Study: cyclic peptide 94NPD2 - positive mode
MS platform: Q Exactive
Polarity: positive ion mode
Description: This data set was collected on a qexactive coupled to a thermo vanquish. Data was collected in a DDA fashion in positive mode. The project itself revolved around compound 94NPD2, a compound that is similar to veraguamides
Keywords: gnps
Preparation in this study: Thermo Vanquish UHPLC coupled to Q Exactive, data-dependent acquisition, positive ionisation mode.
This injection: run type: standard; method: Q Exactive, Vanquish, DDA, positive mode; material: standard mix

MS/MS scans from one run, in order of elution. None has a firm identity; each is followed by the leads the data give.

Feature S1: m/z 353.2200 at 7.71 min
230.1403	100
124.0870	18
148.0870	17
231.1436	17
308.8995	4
Probably not a sample metabolite as such: magnesium adduct ion, MgC13H35N3O4S+. Estimated probability 0.71.

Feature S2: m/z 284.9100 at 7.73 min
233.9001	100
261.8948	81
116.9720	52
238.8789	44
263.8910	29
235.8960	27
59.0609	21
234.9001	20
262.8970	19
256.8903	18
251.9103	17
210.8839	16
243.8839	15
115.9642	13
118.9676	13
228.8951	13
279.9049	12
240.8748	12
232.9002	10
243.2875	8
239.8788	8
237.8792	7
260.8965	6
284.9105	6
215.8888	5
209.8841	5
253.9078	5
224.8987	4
Likely inorganic or metal-containing ion. Estimated probability 0.80.

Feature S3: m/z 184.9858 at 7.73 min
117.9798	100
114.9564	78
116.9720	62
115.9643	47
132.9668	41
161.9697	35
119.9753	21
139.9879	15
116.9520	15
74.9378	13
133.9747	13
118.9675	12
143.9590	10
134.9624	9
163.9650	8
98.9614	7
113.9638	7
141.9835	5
Likely inorganic or metal-containing ion. Estimated probability 0.80.

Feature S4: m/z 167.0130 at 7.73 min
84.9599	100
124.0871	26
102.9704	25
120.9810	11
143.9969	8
Likely inorganic or metal-containing ion. Estimated probability 0.80.

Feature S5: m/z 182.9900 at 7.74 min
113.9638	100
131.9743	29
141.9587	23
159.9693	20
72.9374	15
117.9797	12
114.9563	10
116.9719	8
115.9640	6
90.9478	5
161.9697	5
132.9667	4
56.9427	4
Likely inorganic or metal-containing ion. Estimated probability 0.80.

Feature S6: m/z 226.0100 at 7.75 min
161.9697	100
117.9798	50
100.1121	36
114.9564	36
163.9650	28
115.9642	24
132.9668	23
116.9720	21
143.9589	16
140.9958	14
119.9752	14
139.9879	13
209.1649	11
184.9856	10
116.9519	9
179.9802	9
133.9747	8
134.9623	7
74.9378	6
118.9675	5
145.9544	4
Likely inorganic or metal-containing ion. Estimated probability 0.80.

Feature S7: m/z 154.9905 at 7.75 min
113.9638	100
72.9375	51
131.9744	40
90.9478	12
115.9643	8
Likely inorganic or metal-containing ion. Estimated probability 0.80.

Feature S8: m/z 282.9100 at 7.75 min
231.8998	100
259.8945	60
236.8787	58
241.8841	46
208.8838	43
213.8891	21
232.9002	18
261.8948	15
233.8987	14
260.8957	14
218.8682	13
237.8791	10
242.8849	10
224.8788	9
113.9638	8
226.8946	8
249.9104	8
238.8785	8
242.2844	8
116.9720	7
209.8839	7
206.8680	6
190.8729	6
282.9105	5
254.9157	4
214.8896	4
Likely inorganic or metal-containing ion. Estimated probability 0.80.

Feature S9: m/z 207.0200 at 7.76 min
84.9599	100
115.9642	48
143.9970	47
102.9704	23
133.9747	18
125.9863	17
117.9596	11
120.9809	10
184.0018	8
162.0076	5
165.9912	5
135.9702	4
Likely inorganic or metal-containing ion. Estimated probability 0.80.

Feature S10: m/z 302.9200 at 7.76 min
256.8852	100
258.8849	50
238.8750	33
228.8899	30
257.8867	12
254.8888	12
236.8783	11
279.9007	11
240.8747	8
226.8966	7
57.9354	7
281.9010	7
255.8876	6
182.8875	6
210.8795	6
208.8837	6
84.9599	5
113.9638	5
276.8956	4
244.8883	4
Likely inorganic or metal-containing ion. Estimated probability 0.80.

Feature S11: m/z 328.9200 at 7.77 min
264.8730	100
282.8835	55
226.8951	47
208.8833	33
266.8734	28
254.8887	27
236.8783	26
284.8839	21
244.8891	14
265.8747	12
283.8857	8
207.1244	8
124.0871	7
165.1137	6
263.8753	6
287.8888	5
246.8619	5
Likely inorganic or metal-containing ion. Estimated probability 0.80.

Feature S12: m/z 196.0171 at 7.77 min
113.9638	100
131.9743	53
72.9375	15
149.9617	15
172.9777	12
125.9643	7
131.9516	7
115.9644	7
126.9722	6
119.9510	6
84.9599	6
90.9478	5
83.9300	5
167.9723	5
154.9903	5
Likely inorganic or metal-containing ion. Estimated probability 0.80.

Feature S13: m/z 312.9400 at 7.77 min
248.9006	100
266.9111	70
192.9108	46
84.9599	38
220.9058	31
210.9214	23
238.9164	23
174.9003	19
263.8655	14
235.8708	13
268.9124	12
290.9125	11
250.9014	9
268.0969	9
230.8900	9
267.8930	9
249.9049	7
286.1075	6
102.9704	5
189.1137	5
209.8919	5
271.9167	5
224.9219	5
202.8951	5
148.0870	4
Likely inorganic or metal-containing ion. Estimated probability 0.80.

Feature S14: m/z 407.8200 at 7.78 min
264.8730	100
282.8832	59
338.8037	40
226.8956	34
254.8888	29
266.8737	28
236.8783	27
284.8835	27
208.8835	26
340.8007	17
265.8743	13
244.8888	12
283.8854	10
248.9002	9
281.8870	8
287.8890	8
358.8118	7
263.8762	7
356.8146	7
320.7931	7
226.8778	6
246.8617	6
Likely inorganic or metal-containing ion. Estimated probability 0.80.

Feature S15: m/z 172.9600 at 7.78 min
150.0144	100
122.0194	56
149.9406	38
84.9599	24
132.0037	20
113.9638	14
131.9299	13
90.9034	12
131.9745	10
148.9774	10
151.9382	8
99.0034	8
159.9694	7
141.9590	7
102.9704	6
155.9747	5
Likely inorganic or metal-containing ion. Estimated probability 0.80.

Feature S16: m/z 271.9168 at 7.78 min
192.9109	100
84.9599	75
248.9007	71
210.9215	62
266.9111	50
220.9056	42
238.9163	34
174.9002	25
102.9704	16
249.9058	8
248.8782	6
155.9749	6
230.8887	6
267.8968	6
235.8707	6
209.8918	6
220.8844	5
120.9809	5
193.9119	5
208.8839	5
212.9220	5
Likely inorganic or metal-containing ion. Estimated probability 0.80.

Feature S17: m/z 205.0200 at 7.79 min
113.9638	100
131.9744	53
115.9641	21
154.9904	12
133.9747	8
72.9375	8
Likely inorganic or metal-containing ion. Estimated probability 0.80.

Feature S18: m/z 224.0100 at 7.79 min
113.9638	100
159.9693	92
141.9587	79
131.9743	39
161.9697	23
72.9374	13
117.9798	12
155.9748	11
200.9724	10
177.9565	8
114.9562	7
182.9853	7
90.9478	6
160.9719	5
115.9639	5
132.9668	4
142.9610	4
Likely inorganic or metal-containing ion. Estimated probability 0.80.

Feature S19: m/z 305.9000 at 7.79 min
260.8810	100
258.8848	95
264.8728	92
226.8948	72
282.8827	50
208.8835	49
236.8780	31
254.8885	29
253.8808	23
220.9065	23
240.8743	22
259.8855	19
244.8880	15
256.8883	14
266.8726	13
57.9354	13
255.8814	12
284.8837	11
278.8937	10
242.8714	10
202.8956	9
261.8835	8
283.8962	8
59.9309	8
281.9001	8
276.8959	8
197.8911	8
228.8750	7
Likely inorganic or metal-containing ion. This scan alone may not settle the call. Estimated probability 0.73.
